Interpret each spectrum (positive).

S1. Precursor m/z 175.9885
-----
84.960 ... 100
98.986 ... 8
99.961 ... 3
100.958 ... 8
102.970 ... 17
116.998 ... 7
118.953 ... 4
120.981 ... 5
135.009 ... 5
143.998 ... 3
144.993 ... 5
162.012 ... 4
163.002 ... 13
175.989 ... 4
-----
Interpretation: Reads as inorganic or metal-containing ion. tR 8.2 min.

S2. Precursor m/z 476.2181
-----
120.060 ... 2
120.081 ... 100 (C8H10N+)
121.084 ... 4
136.076 ... 4
182.081 ... 3
267.148 ... 37 (C17H19N2O+)
268.153 ... 3
295.144 ... 11 (C18H19N2O2+ loss of C9H11NO3)
329.149 ... 4 (C18H21N2O4+ loss of C9H9NO)
415.420 ... 2
-----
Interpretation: Tentatively Phe-Phe-Tyr, NC(Cc1ccccc1)C(=O)NC(Cc1ccccc1)C(=O)NC(Cc1ccc(O)cc1)C(=O)O or a related isomer (C27H29N3O5, [M+H]+). tR 8.2 min.
Structure candidates for C27H29N3O5 [M+H]+, most likely first: Phe-Phe-Tyr, NC(Cc1ccccc1)C(=O)NC(Cc1ccccc1)C(=O)NC(Cc1ccc(O)cc1)C(=O)O, p=0.57; Phe-Tyr-Phe, NC(Cc1ccccc1)C(=O)NC(Cc1ccc(O)cc1)C(=O)NC(Cc1ccccc1)C(=O)O, p=0.06; none of these, p=0.37

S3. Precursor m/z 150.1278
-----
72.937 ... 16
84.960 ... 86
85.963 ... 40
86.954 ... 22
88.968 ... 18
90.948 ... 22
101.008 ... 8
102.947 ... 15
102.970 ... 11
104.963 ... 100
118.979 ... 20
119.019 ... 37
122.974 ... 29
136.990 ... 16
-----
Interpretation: Ion formula probably C10H16N+. This ion alone may not settle the call. Some main peaks are unassigned, so the spectrum may be mixed. tR 8.2 min.

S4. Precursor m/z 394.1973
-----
83.050 ... 3
86.097 ... 7 (C5H12N+)
120.081 ... 42 (C8H10N+)
130.066 ... 7 (C9H8N+)
131.930 ... 3
175.086 ... 15 (C10H11N2O+)
190.086 ... 6 (C11H12NO2+)
217.099 ... 5
232.925 ... 4
235.107 ... 100 (C12H15N2O3+ loss of C7H13NO3)
236.111 ... 6
263.105 ... 22 (C16H13N3O+•)
279.176 ... 3
347.855 ... 5
-----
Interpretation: Ion C19H28N3O6+, likely [M+H]+ of C19H27N3O6; structure open. Likely class: Polypeptides. tR 8.2 min.
Structure candidates for C19H27N3O6 [M+H]+, most likely first: Asp-Phe-Leu, CC(C)CC(NC(=O)C(Cc1ccccc1)NC(=O)C(N)CC(=O)O)C(=O)O, p=0.30; Asp-Phe-Ile, CCC(C)C(NC(=O)C(Cc1ccccc1)NC(=O)C(N)CC(=O)O)C(=O)O, p=0.18; none of these, p=0.52

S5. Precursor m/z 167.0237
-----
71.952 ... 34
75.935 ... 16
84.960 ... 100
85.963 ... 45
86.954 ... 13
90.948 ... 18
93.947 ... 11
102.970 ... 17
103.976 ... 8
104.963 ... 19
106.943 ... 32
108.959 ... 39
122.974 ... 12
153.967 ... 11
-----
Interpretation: Reads as inorganic or metal-containing ion. tR 8.2 min.

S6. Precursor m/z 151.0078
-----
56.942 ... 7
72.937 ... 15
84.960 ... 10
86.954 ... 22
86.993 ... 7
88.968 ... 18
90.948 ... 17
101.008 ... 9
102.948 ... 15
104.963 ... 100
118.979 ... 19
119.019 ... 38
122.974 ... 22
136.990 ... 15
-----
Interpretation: Reads as inorganic or metal-containing ion. tR 8.2 min.

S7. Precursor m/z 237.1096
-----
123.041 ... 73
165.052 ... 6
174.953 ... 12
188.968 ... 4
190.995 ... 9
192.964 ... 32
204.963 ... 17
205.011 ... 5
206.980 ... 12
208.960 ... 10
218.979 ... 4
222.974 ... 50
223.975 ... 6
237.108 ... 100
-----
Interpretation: Reads as inorganic or metal-containing ion. tR 8.2 min.

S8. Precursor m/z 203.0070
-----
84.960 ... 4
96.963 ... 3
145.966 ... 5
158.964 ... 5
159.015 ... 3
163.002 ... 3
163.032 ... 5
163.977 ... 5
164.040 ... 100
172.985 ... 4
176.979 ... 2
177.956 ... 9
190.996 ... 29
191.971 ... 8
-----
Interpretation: Reads as inorganic or metal-containing ion. tR 8.2 min.

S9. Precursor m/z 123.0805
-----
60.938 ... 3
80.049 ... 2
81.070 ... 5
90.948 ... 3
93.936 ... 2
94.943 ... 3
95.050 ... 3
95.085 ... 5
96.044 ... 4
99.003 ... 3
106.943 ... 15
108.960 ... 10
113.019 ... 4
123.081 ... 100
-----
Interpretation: Ion C8H11O+, likely [M+H]+ of C8H10O; structure open. tR 8.2 min.

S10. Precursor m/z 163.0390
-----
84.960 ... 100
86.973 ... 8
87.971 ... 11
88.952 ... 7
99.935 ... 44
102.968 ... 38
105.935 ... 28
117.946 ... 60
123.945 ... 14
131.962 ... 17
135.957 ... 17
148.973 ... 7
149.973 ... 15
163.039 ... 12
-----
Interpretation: Reads as inorganic or metal-containing ion. tR 8.2 min.

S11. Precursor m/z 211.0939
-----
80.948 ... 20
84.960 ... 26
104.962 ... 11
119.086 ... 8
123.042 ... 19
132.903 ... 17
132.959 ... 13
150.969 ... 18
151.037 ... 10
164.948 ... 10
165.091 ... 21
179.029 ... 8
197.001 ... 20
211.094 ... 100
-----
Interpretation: Ion formula probably C9H16NaO4+. tR 8.3 min.

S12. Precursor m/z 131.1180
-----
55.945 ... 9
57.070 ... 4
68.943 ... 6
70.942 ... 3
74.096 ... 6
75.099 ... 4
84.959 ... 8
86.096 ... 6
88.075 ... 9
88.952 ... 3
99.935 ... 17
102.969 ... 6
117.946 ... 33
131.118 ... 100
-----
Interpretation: Ion formula probably C6H15N2O+. tR 8.3 min.

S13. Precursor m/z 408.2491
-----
86.096 ... 38 (C5H12N+)
136.076 ... 100 (C8H10NO+)
137.080 ... 3
249.159 ... 63 (C14H21N2O2+ loss of C7H13NO3)
250.161 ... 4
277.154 ... 20 (C15H21N2O3+ loss of C6H13NO2)
295.165 ... 14 (C15H23N2O4+ loss of C6H11NO)
-----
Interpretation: Tentatively Tyr-Leu-Ile, CCC(C)C(NC(=O)C(CC(C)C)NC(=O)C(N)Cc1ccc(O)cc1)C(=O)O or a related isomer (C21H33N3O5, [M+H]+). tR 8.3 min.
Structure candidates for C21H33N3O5 [M+H]+, most likely first: Tyr-Leu-Leu, CC(C)CC(NC(=O)C(CC(C)C)NC(=O)C(N)Cc1ccc(O)cc1)C(=O)O, p=0.04; Tyr-Leu-Ile, CCC(C)C(NC(=O)C(CC(C)C)NC(=O)C(N)Cc1ccc(O)cc1)C(=O)O, p=0.04; Neurotensin 11-13, CCC(C)C(NC(=O)C(N)Cc1ccc(O)cc1)C(=O)NC(CC(C)C)C(=O)O, p=0.03; Leu-Tyr-Ile, CCC(C)C(NC(=O)C(Cc1ccc(O)cc1)NC(=O)C(N)CC(C)C)C(=O)O, p=0.03; none of these, p=0.86

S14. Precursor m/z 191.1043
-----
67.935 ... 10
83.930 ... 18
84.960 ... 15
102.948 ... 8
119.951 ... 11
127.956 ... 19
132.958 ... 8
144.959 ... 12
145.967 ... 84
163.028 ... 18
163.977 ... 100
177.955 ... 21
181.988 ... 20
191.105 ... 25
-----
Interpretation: Ion formula probably C10H16NaO2+. May be an in-source fragment. Some main peaks are unassigned, so the spectrum may be mixed. tR 8.3 min.

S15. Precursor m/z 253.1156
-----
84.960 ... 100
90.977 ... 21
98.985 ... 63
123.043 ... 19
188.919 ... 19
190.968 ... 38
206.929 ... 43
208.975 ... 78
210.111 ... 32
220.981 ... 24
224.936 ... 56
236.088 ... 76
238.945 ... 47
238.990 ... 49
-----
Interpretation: Mass differences fit NH3 to 236.088, HNCO to 210.111. tR 8.3 min.

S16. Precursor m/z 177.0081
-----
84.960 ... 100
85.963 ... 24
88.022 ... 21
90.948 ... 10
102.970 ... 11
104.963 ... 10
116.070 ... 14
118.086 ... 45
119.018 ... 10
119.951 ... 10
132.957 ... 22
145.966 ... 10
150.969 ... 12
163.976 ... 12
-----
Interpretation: Reads as inorganic or metal-containing ion. tR 8.3 min.

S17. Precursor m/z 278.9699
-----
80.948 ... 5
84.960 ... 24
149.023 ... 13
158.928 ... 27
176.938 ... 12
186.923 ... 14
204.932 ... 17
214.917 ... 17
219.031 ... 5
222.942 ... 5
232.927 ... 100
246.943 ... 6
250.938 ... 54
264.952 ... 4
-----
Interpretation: Reads as inorganic or metal-containing ion. tR 8.3 min.

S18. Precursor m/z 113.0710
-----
62.929 ... 3
67.054 ... 3
68.049 ... 4 (C4H6N+ loss of CH3NO)
69.045 ... 32 (C3H5N2+ loss of C2H4O)
69.070 ... 6
71.049 ... 3
79.054 ... 13
82.029 ... 4 (C4H4NO+ loss of CH5N)
95.049 ... 3
96.008 ... 3
96.081 ... 9
97.065 ... 3
99.003 ... 3
113.071 ... 100 (precursor)
-----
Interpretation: Ion C5H9N2O+, likely [M+H]+ of C5H8N2O; structure open. tR 8.3 min.
Structure candidates for C5H8N2O [M+H]+, most likely first: OCCn1ccnc1, p=0.32; morpholine-4-carbonitrile, N#CN1CCOCC1, p=0.04; none of these, p=0.64

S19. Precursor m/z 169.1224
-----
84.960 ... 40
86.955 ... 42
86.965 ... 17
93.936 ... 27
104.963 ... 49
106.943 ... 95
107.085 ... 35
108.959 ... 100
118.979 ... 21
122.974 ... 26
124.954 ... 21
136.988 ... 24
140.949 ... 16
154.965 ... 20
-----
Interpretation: Ion C10H17O2+, likely [M+H]+ of C10H16O2; structure open. Some main peaks are unassigned, so the spectrum may be mixed. tR 8.3 min.

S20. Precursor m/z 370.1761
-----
120.081 ... 100 (C8H10N+)
121.084 ... 3
166.086 ... 24 (C9H12NO2+)
177.102 ... 95 (C10H13N2O+ loss of C10H11NO3)
178.105 ... 3
205.098 ... 14 (C11H13N2O2+ loss of C9H11NO2)
-----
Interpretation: Tentatively Gly-Phe-Phe, NCC(=O)NC(Cc1ccccc1)C(=O)NC(Cc1ccccc1)C(=O)O or a related isomer (C20H23N3O4, [M+H]+). Likely class: Carboxylic acids and derivatives. tR 8.3 min.
Structure candidates for C20H23N3O4 [M+H]+, most likely first: Gly-Phe-Phe, NCC(=O)NC(Cc1ccccc1)C(=O)NC(Cc1ccccc1)C(=O)O, p=0.64; Phe-Gly-Phe, NC(Cc1ccccc1)C(=O)NCC(=O)NC(Cc1ccccc1)C(=O)O, p=0.05; none of these, p=0.31

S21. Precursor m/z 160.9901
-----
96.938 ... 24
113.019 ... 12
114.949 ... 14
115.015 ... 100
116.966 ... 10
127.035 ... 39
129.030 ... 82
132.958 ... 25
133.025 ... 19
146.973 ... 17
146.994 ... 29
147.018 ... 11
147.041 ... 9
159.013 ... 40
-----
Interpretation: Likely magnesium adduct ion: MgC7H5OS+. tR 8.3 min.

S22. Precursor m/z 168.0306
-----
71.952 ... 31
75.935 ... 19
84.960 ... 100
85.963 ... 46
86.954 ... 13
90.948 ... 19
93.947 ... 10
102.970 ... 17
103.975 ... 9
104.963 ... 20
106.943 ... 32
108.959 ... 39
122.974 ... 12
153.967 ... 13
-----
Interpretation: Reads as inorganic or metal-containing ion. tR 8.3 min.

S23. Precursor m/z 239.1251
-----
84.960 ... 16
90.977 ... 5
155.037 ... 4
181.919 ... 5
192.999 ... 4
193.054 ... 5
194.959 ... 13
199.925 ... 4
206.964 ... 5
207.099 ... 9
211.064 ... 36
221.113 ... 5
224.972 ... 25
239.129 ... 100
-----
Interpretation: Mass differences fit CH4O to 207.099. tR 8.3 min.

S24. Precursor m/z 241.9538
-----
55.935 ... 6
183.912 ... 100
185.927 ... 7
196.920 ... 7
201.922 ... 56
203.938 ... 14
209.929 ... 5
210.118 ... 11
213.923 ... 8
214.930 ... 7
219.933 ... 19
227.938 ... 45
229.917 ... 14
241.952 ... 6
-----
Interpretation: Reads as inorganic or metal-containing ion. tR 8.3 min.

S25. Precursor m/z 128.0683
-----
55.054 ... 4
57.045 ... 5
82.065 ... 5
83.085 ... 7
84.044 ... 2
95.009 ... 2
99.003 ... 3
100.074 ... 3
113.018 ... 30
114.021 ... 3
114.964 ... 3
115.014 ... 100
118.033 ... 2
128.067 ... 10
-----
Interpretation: The ion is C4H11NNaO2+. This ion alone may not settle the call. Some main peaks are unassigned, so the spectrum may be mixed. tR 8.3 min.

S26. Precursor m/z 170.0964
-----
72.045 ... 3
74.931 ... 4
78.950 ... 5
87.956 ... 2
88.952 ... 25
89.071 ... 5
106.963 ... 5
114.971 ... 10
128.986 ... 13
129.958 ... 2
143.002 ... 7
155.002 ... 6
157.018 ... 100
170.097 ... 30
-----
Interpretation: Ion formula probably C12H12N+. Some main peaks are unassigned, so the spectrum may be mixed. tR 8.4 min.

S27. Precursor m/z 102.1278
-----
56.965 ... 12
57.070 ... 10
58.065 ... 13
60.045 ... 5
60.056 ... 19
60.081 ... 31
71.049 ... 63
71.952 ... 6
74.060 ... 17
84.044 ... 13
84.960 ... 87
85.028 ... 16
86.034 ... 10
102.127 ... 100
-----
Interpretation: Ion C6H16N+, likely [M+H]+ of C6H15N; structure open. tR 8.4 min.

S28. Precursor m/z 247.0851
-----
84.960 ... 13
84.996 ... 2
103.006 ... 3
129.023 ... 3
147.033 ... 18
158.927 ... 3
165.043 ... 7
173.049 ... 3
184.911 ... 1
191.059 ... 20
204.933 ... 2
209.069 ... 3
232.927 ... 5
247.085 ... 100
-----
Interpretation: Likely calcium adduct ion: CaC9H19O5+. tR 8.4 min.

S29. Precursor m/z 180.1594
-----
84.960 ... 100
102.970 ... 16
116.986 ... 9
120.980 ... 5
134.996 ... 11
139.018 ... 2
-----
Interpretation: Ion formula probably C8H22NO3+. Some main peaks are unassigned, so the spectrum may be mixed. tR 8.4 min.

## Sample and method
Organism or sample type: Mus musculus
Mass spectrometer: Q Exactive HF
Material: pancreatic islets
Dataset: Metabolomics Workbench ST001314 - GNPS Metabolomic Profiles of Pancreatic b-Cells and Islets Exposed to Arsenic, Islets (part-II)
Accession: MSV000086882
